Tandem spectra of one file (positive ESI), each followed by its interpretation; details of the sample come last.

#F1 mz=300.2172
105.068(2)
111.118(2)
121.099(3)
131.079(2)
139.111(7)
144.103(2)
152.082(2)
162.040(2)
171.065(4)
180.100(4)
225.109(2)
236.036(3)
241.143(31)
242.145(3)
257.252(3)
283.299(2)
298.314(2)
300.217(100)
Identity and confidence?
Best ion formula, uncertain: C16H30NO4+. Class: Fatty Acyls. Estimated probability 0.75. tR 4.3 min.
Peaks: 300.217 precursor; 241.143 C13H21O4+ loss of C3H9N; 171.065 C8H11O4+; 144.103 C7H14NO2+; 139.111 C9H15O+; 111.118 C8H15+

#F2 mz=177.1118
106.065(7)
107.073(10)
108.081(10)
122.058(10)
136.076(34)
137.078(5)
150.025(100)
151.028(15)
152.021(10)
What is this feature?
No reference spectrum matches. No confident formula. By mass alone: 108.081 C7H10N+, 106.065 C7H8N+. tR 4.4 min.

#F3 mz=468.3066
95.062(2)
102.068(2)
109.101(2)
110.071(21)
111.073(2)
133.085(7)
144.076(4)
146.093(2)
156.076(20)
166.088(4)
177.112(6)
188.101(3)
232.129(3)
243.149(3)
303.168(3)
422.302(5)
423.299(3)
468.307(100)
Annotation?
Best ion formula, uncertain: C24H42N3O6+. Class: Carboxylic acids and derivatives. Estimated probability 0.69. tR 4.2 min.
Peaks: 468.307 precursor; 422.302 C23H40N3O4+ loss of CH2O2; 243.149 C15H19N2O+; 232.129 C9H18N3O4+; 156.076 C6H10N3O2+; 144.076 C5H10N3O2+; 110.071 C5H8N3+; 109.101 C8H13+

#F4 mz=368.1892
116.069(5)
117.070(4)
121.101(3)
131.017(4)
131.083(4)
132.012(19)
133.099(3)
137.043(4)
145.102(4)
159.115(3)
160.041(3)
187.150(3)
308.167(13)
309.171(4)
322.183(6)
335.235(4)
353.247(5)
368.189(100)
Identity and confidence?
Likely formula C19H29NO4S ([M+H]+, ion C19H30NO4S+). Estimated probability 0.84. tR 5.0 min.
Peaks: 368.189 precursor; 322.183 C18H28NO2S+ loss of CH2O2; 308.167 C17H26NO2S+ loss of C2H4O2; 187.150 C11H23S+; 145.102 C11H13+; 132.012 C4H6NO2S+; 131.017 C5H7O2S+; 121.101 C9H13+; 117.070 C9H9+

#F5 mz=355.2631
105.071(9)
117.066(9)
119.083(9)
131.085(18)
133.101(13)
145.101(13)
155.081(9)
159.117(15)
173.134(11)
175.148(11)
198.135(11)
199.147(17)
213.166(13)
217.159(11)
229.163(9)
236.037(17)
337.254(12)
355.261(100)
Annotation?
Ion formula C24H35O2+; adduct and structure open. May be an in-source fragment. tR 4.5 min.

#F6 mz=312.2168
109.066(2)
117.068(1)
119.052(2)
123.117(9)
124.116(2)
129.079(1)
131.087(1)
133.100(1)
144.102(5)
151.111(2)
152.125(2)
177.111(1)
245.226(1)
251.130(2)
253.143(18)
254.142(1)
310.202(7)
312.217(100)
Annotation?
Best ion formula, uncertain: C17H30NO4+. Estimated probability 0.70. tR 4.2 min.
Peaks: 312.217 precursor; 253.143 C14H21O4+ loss of C3H9N; 151.111 C10H15O+; 144.102 C7H14NO2+; 133.100 C10H13+; 123.117 C9H15+

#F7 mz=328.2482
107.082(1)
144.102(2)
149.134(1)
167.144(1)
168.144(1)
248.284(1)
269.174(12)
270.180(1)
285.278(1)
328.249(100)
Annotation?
Likely formula C18H33NO4 ([M+H]+, ion C18H34NO4+). Estimated probability 0.91. tR 4.9 min.
Peaks: 328.249 precursor; 269.174 C15H25O4+ loss of C3H9N; 167.144 C11H19O+; 144.102 C7H14NO2+

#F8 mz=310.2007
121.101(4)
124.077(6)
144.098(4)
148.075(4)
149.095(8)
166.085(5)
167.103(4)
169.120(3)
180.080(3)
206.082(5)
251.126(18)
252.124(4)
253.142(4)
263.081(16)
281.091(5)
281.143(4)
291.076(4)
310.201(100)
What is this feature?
Ion formula C15H29NNaO4+; adduct and structure open. This ion alone may not settle the call. tR 4.4 min.

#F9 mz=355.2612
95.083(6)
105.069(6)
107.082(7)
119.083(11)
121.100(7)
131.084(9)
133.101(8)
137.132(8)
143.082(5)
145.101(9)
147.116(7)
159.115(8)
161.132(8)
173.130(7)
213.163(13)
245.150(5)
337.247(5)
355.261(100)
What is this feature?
Best ion formula, uncertain: C24H35O2+. tR 4.7 min.

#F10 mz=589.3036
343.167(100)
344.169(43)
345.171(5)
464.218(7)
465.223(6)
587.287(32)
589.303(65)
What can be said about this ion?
[M+H]+ of C33H40N4O6; best candidate, uncertain: C=CC1=C(C)C(CC2=NC(=Cc3[nH]c(CC4NC(=O)C(C)=C4CC)c(C)c3CCC(=O)O)C(CCC(=O)O)=C2C)NC1=O. Estimated probability 0.59. tR 4.4 min.
Ranked candidates for C33H40N4O6 [M+H]+: C=CC1=C(C)C(CC2=NC(=Cc3[nH]c(CC4NC(=O)C(C)=C4CC)c(C)c3CCC(=O)O)C(CCC(=O)O)=C2C)NC1=O 0.59; something else 0.41

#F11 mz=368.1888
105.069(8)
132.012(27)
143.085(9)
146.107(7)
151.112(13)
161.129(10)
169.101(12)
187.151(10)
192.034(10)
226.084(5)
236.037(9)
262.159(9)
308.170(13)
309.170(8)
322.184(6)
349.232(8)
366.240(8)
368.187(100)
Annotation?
Best ion formula, uncertain: C19H30NO4S+. Estimated probability 0.90. tR 5.0 min.
Ranked candidates: Propargite, C#CCOS(=O)OC1CCCCC1Oc1ccc(C(C)(C)C)cc1 as [M+NH4]+ 0.21; COC(=O)C1CCN(S(=O)(=O)c2c(C)cc(C(C)(C)C)cc2C)CC1 as [M+H]+ 0.03; something else 0.76
Peaks: 368.187 precursor; 322.184 C18H28NO2S+ loss of CH2O2; 308.170 C17H26NO2S+ loss of C2H4O2; 262.159 C19H20N+; 187.151 C11H23S+; 169.101 C13H13+; 151.112 C10H15O+; 143.085 C11H11+; 132.012 C4H6NO2S+; 105.069 C8H9+

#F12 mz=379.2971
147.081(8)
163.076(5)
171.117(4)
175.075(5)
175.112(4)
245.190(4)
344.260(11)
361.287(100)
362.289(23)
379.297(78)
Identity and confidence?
Likely formula C22H38N2O3 ([M+H]+, ion C22H39N2O3+). Estimated probability 0.80. tR 4.9 min.
Peaks: 379.297 precursor; 361.287 C22H37N2O2+ loss of H2O; 344.260 C22H34NO2+ loss of H2O + NH3; 245.190 C17H25O+; 175.112 C12H15O+; 175.075 C11H11O2+; 171.117 C13H15+; 163.076 C10H11O2+; 147.081 C10H11O+

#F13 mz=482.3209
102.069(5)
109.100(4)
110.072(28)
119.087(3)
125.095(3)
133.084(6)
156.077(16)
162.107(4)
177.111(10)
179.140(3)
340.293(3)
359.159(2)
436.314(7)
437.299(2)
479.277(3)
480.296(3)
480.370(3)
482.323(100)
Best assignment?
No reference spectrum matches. Tentative formulas, best first: C25H44N3O6+ (score 0.22, explains 65%). Losses from the precursor: CH2O2 to 436.314. tR 4.6 min.

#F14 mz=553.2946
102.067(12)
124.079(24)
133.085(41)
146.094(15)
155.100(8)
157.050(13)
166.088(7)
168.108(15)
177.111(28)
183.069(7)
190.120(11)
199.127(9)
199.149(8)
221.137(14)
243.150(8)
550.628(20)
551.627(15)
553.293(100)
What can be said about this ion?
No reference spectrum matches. No confident formula. tR 5.0 min.

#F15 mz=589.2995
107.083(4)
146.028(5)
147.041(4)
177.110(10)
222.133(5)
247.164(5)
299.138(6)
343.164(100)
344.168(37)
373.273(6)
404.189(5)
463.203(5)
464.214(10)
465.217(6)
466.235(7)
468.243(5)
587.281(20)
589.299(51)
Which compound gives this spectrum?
[M+H]+ of C33H40N4O6; best candidate, uncertain: C=CC1=C(C)C(CC2=NC(=Cc3[nH]c(CC4NC(=O)C(C)=C4CC)c(C)c3CCC(=O)O)C(CCC(=O)O)=C2C)NC1=O. Class: Tetrapyrroles and derivatives. Estimated probability 0.54. tR 4.4 min.
Ranked candidates for C33H40N4O6 [M+H]+: C=CC1=C(C)C(CC2=NC(=Cc3[nH]c(CC4NC(=O)C(C)=C4CC)c(C)c3CCC(=O)O)C(CCC(=O)O)=C2C)NC1=O 0.54; something else 0.46
Peaks: 589.299 precursor; 465.217 C30H29N2O3+; 463.203 C30H27N2O3+; 343.164 C19H23N2O4+; 299.138 C17H19N2O3+; 247.164 C11H23N2O4+; 222.133 C9H20NO5+

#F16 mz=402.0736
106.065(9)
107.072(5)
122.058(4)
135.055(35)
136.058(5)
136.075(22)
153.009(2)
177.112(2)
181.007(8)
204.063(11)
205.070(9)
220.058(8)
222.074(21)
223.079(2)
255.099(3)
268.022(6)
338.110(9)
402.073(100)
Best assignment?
[M+H]+ of C16H14F3N3O4S; best candidate, uncertain: Cc1c(OCC(F)(F)F)ccnc1CS(=O)(=O)c1nc2ccc(O)cc2[nH]1. Class: Benzimidazoles. Estimated probability 0.70. tR 4.2 min.
Ranked candidates for C16H14F3N3O4S [M+H]+: Cc1c(OCC(F)(F)F)ccnc1CS(=O)(=O)c1nc2ccc(O)cc2[nH]1 0.70; Cc1c(OCC(F)(F)F)cc[n+]([O-])c1CS(=O)(=O)c1nc2ccccc2[nH]1 0.04; something else 0.26
Peaks: 402.073 precursor; 338.110 C16H15F3N3O2+ loss of O2S; 255.099 C14H14F3O+

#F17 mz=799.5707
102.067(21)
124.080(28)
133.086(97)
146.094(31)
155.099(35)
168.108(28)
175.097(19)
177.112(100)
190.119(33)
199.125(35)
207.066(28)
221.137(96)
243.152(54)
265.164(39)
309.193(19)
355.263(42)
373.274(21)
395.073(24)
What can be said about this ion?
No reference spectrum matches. No confident formula. tR 4.7 min.

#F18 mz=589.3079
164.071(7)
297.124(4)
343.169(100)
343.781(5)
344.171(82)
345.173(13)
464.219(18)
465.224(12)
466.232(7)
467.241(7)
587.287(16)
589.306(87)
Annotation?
[M+H]+ of C33H40N4O6; best candidate, uncertain: C=CC1=C(C)C(CC2=NC(=Cc3[nH]c(CC4NC(=O)C(C)=C4CC)c(C)c3CCC(=O)O)C(CCC(=O)O)=C2C)NC1=O. Class: Tetrapyrroles and derivatives. Estimated probability 0.58. tR 4.4 min.
Ranked candidates for C33H40N4O6 [M+H]+: C=CC1=C(C)C(CC2=NC(=Cc3[nH]c(CC4NC(=O)C(C)=C4CC)c(C)c3CCC(=O)O)C(CCC(=O)O)=C2C)NC1=O 0.58; something else 0.42
Peaks: 589.306 precursor; 466.232 C26H32N3O5+; 465.224 C28H33O6+; 343.169 C24H23O2+; 297.124 C17H17N2O3+; 164.071 C9H10NO2+

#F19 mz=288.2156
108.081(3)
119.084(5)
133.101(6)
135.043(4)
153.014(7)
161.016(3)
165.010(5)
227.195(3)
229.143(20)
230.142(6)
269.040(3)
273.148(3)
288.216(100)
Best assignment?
Ion formula C15H30NO4+; adduct and structure open. A better scan would help confirm this. Estimated probability 0.98. tR 4.4 min.
Peaks: 288.216 precursor; 229.143 C12H21O4+ loss of C3H9N; 135.043 C8H7O2+; 133.101 C10H13+; 119.084 C9H11+; 108.081 C7H10N+

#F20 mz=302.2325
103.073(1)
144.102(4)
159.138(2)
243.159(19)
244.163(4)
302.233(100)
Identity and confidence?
Likely the lipid CAR 9:0 (C16H31NO4, [M+H]+). Estimated probability 0.80. tR 4.5 min.
Peaks: 302.233 precursor; 243.159 C13H23O4+ loss of C3H9N; 159.138 C9H19O2+; 144.102 C7H14NO2+

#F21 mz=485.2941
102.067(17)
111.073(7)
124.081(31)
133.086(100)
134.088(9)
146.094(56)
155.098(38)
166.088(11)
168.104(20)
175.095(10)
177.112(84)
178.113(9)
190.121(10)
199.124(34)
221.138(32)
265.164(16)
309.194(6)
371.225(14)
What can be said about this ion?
Best ion formula, uncertain: C22H45O11+. This ion alone may not settle the call. Estimated probability 0.79. tR 4.8 min.
Peaks: 371.225 C16H35O9+; 265.164 C12H25O6+; 221.138 C10H21O5+; 177.112 C8H17O4+; 175.095 C8H15O4+; 133.086 C6H13O3+

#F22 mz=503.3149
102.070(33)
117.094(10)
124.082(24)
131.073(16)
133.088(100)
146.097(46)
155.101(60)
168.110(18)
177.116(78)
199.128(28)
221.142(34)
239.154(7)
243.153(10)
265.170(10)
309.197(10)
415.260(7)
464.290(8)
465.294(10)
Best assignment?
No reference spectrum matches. No confident formula. By mass alone: 146.097 C10H12N+. tR 4.8 min.

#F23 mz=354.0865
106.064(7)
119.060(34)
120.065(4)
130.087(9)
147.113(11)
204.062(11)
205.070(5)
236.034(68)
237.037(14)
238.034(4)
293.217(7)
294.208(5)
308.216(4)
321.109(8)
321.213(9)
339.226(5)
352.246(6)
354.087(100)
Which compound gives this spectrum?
[M+H]+ of C16H14F3N3OS, probably Cc1c(OCC(F)(F)F)ccnc1CSc1nc2ccccc2[nH]1. Class: Benzimidazoles. Estimated probability 0.79. tR 4.4 min.
Ranked candidates for C16H14F3N3OS [M+H]+: Cc1c(OCC(F)(F)F)ccnc1CSc1nc2ccccc2[nH]1 0.79; something else 0.21
Peaks: 354.087 precursor; 321.109 C16H14F3N3O+•

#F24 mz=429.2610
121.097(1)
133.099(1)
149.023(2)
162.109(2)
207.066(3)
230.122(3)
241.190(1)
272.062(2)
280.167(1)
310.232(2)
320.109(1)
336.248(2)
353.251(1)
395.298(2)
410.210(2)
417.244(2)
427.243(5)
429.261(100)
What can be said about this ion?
Ion formula C24H38NaO5+; adduct and structure open. A better scan would help confirm this. tR 5.0 min.

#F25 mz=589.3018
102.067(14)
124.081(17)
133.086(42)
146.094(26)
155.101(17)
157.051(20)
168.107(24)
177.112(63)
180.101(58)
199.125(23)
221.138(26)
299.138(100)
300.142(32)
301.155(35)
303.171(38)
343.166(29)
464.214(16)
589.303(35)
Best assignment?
Likely formula C33H40N4O6 ([M+H]+, ion C33H41N4O6+). Class: Tetrapyrroles and derivatives. A better scan would help confirm this. Estimated probability 0.92. tR 5.0 min.
Ranked candidates for C33H40N4O6 [M+H]+: C=CC1=C(C)C(Cc2[nH]c(Cc3[nH]c(CC4NC(=O)C(C)=C4C=C)c(C)c3CCC(=O)O)c(CCC(=O)O)c2C)NC1=O 0.19; something else 0.81
Peaks: 589.303 precursor; 464.214 C26H30N3O5+; 343.166 C19H23N2O4+; 303.171 C17H23N2O3+; 301.155 C17H21N2O3+; 299.138 C17H19N2O3+; 180.101 C10H14NO2+; 157.051 C8H5N4+; 102.067 C3H8N3O+

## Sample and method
Organism or sample type: Homo sapiens
MS platform: maXis
Study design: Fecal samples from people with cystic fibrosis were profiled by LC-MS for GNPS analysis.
Material: feces
Clinical group: cystic fibrosis
Data set: CF Fecal study
Keywords: cystic fibrosis, fecal
